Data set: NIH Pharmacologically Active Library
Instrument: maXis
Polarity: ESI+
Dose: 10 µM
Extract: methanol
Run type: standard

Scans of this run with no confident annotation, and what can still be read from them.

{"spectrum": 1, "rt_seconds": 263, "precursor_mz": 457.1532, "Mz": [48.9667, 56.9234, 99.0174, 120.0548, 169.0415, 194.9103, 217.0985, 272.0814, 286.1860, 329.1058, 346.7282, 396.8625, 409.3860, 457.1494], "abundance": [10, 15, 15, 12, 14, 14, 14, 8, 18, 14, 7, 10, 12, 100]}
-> Ion formula C23H25F3N2NaOS+; adduct and structure open. Another ion of the same compound would help confirm this.

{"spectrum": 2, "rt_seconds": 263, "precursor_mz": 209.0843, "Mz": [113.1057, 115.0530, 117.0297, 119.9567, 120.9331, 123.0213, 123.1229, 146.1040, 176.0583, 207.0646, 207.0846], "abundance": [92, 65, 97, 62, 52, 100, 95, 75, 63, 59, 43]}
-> Ion formula probably C11H14ClN2+. May be an in-source fragment. Much of the strong signal is not assigned to this ion.

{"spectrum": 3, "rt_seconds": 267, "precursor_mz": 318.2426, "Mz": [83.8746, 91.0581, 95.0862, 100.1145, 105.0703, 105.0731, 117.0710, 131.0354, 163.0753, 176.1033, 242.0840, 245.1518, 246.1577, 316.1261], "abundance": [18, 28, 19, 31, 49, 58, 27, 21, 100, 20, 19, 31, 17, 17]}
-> [M+H]+ of C20H31NO2: drofenine, CCN(CC)CCOC(=O)C(c1ccccc1)C1CCCCC1. Much of the strong signal is not assigned to this ion.
